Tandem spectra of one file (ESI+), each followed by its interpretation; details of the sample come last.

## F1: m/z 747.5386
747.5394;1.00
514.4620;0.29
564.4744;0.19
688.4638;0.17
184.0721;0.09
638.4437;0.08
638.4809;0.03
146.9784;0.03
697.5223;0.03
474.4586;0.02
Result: Probably SM 36:4;O2, C41H77N2O6P, as [M+Na]+. Retention 5.1 min.

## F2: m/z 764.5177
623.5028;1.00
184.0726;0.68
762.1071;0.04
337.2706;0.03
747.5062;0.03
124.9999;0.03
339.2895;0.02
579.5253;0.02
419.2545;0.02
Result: Ion formula C43H75NO8P+; adduct and structure open. Retention 6.0 min.

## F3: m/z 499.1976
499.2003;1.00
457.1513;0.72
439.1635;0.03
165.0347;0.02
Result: Tentative composition C22H38NaO7P2+. This ion alone may not settle the call. Retention 1.8 min.

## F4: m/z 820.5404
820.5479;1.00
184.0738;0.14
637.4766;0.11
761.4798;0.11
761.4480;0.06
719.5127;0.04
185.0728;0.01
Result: Tentative composition C44H80NNaO9P+. This ion alone may not settle the call. Retention 4.4 min.

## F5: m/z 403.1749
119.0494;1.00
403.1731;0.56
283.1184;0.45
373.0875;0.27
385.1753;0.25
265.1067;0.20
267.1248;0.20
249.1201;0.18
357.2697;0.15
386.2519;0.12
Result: No confident match or formula. Retention 0.5 min.

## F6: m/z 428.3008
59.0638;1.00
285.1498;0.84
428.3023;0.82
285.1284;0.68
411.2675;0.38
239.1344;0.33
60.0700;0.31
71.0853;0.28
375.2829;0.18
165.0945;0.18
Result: By mass alone: 71.0853 C5H11+. Retention 0.8 min.

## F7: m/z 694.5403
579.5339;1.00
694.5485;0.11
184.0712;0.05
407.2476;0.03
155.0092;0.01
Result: Likely inorganic or metal-containing ion. Retention 2.9 min.

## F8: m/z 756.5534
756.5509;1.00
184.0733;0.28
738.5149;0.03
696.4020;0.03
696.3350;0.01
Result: Ion C42H79NO8P+, likely [M+H]+ of C42H78NO8P; structure open. Likely class: Glycerophospholipids. Retention 4.4 min.

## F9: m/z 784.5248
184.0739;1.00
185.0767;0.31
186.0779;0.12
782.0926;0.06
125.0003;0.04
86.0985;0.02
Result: Tentatively the lipid PC 34:6;O (C42H72NO9P, [M+NH4]+). What was isolated is the M+1 isotope of that ion. Retention 6.2 min.

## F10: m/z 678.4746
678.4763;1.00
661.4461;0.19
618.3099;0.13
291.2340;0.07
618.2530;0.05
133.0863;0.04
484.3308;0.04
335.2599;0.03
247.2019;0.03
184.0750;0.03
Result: Tentative composition C35H68NO11+. A better scan would help confirm this. Retention 1.4 min.

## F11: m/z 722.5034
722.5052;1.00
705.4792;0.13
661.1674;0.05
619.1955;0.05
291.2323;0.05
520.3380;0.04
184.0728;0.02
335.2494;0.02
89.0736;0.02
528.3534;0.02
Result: Losses from the precursor: NH3 to 705.4792. Retention 1.3 min.

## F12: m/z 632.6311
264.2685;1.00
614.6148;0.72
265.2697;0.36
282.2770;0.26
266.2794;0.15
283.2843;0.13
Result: Ion formula C42H82NO2+; adduct and structure open. A better scan would help confirm this. Retention 8.4 min.

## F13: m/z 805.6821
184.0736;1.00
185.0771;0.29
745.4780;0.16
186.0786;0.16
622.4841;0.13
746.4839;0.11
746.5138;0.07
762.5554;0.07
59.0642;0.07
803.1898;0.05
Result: Tentative composition C45H94N2O7P+. Retention 8.0 min.

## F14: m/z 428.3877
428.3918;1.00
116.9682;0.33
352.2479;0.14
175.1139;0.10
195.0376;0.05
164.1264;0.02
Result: Tentative composition C29H50NO+. This ion alone may not settle the call. Retention 5.0 min.

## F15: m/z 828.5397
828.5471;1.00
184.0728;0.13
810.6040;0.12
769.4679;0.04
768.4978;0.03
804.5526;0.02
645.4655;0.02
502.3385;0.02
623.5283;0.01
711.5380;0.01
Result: Tentative composition C46H78NNaO8P+. What was isolated is the M+2 isotope of that ion. Retention 5.5 min.

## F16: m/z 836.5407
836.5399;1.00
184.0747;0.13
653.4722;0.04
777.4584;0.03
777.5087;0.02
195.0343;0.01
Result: Tentative composition C46H79NO10P+. Retention 3.8 min.

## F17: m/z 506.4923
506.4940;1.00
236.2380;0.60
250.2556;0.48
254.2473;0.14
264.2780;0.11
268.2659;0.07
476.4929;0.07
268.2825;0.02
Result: Tentatively the lipid Cer 33:1;O2 (C33H65NO3, [M+H-H2O]+). A better scan would help confirm this. Retention 6.5 min.

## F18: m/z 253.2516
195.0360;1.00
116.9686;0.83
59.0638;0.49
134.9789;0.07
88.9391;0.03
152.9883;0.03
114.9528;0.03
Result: Tentative composition C17H33O+. This ion alone may not settle the call. Some main peaks are unassigned, so the spectrum may be mixed. Retention 3.2 min.

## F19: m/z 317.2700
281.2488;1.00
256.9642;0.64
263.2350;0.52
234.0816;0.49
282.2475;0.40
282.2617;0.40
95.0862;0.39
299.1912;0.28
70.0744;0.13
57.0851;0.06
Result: Losses from the precursor: 2 H2O to 281.2488. By mass alone: 95.0862 C7H11+. Retention 3.0 min.

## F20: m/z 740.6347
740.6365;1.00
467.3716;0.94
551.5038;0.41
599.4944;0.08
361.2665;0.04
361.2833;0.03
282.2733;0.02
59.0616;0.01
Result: Tentative composition C44H86NO7+. Retention 8.4 min.

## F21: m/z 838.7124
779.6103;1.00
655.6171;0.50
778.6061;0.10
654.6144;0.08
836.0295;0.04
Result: Tentative composition C49H97N3O5P+. This ion alone may not settle the call. Retention 8.2 min.

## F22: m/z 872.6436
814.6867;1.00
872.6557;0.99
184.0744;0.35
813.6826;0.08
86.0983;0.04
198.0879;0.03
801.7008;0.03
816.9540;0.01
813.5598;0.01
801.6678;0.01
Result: Tentative composition C50H92NNaO7P+. Retention 7.6 min.

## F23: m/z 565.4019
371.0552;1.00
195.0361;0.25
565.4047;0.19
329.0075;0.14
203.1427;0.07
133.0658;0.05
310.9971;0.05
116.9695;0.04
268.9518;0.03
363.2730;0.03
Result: Ion formula C40H53O2+; adduct and structure open. A better scan would help confirm this. Some main peaks are unassigned, so the spectrum may be mixed. Retention 5.2 min.

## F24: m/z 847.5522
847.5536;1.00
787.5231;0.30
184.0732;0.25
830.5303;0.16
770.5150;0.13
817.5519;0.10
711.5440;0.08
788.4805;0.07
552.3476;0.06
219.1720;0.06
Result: Losses from the precursor: NH3 to 830.5303, C3H9N to 788.4805. Retention 5.4 min.

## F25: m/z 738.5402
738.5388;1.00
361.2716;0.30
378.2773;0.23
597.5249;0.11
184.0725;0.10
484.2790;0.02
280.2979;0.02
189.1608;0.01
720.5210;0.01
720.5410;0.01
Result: Formula candidates: C40H78NNaO7P+ 0.27; C44H72N3O6+ 0.11. Losses from the precursor: C2H8NO4P to 597.5249. Retention 6.9 min.

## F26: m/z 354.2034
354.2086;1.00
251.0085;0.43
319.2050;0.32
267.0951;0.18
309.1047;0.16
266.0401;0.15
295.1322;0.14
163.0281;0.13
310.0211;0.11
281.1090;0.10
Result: Losses from the precursor: C3H9N to 295.1322. Retention 0.5 min.

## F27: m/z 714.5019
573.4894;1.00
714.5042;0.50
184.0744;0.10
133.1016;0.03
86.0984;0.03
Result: Tentative composition C39H73NO8P+. Retention 5.9 min.

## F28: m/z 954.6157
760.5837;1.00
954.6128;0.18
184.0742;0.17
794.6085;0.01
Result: Tentative composition C53H90NNaO10P+. This ion alone may not settle the call. Retention 6.7 min.

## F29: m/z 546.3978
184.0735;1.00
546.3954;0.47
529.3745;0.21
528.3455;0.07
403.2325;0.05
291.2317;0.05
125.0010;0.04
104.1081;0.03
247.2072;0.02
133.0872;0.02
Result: Losses from the precursor: NH3 to 529.3745. Retention 1.5 min.

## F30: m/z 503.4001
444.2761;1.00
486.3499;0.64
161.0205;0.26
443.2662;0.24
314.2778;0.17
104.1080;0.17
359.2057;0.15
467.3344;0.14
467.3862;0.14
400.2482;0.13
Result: By mass alone: 104.1080 C5H14NO+. Retention 1.6 min.

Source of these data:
Organism: Homo sapiens
Method: QTOF positive mode
Material: plasma
Data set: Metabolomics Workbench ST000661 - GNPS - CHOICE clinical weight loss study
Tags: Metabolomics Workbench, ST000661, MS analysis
